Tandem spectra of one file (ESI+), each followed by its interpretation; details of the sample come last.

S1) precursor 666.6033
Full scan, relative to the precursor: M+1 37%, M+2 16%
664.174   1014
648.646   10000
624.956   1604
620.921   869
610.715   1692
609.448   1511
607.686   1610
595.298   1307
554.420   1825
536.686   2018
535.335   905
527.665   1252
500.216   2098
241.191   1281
Ion formula probably C41H80NO5+. A better scan would help confirm this. Much of the strong signal is not assigned to this ion. tR 6287 s. CE 35.

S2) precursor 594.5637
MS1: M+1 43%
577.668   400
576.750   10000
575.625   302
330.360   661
Reads as inorganic or metal-containing ion. tR 6289 s. CE 35.

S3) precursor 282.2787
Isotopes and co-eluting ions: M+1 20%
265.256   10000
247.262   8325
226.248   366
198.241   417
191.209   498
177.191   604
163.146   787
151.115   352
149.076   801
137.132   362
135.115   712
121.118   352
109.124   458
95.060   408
Ion formula probably C18H36NO+. tR 6289 s. CE 35.

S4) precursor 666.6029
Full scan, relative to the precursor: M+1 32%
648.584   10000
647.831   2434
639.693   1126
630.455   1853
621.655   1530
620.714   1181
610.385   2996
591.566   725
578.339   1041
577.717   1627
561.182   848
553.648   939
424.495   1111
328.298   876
Ion formula probably C41H80NO5+. Much of the strong signal is not assigned to this ion. tR 6290 s. CE 35.

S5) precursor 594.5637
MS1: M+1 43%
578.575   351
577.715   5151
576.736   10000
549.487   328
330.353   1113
Reads as inorganic or metal-containing ion. tR 6290 s. CE 35.

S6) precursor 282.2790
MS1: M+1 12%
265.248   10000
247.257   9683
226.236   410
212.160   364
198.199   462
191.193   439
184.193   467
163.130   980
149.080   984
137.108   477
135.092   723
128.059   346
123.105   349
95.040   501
Ion formula probably C18H36NO+. tR 6291 s. CE 35.

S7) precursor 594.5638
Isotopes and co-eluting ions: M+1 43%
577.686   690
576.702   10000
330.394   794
Reads as inorganic or metal-containing ion. A better scan would help confirm this. tR 6291 s. CE 35.

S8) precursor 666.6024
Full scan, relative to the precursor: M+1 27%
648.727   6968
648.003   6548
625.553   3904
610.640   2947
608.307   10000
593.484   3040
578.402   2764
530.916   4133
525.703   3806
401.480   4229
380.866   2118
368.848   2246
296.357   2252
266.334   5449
Ion formula probably C41H80NO5+. A better scan would help confirm this. Much of the strong signal is not assigned to this ion. tR 6292 s. CE 35.

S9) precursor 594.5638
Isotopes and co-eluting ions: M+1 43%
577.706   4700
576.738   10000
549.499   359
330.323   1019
Reads as inorganic or metal-containing ion. tR 6292 s. CE 35.

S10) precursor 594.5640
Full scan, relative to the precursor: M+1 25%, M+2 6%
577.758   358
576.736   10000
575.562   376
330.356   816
Reads as inorganic or metal-containing ion. A better scan would help confirm this. tR 6293 s. CE 35.

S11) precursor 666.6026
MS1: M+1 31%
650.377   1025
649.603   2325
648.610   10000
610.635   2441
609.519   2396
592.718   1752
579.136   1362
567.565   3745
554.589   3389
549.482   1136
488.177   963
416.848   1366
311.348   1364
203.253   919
Ion formula probably C41H80NO5+. A better scan would help confirm this. Much of the strong signal is not assigned to this ion. tR 6293 s. CE 35.

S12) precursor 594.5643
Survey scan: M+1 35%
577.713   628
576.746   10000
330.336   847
Reads as inorganic or metal-containing ion. A better scan would help confirm this. tR 6295 s. CE 35.

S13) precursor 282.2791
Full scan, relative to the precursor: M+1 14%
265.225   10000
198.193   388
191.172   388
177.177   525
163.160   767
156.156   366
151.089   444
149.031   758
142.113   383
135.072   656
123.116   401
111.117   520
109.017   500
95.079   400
Ion formula probably C18H36NO+. Much of the strong signal is not assigned to this ion. tR 6295 s. CE 35.

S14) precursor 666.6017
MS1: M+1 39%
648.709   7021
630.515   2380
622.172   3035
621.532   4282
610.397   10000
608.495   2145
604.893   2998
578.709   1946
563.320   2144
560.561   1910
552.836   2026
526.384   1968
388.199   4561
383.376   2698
Ion formula probably C41H80NO5+. A better scan would help confirm this. Much of the strong signal is not assigned to this ion. tR 6295 s. CE 35.

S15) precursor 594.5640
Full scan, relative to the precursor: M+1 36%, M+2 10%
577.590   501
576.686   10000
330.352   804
Reads as inorganic or metal-containing ion. tR 6297 s. CE 35.

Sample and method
Listed for the study as a whole: Petroselinum crispum, blank sample
Instrument: LTQ-FT (Thermo Fisher Scientific)
Run details: tissue: root; organism: Petroselinum crispum; cultivar: Paramount; treatment: cultivation shelf grown, 15N labeled
Data set: LC-MS analysis of parsley
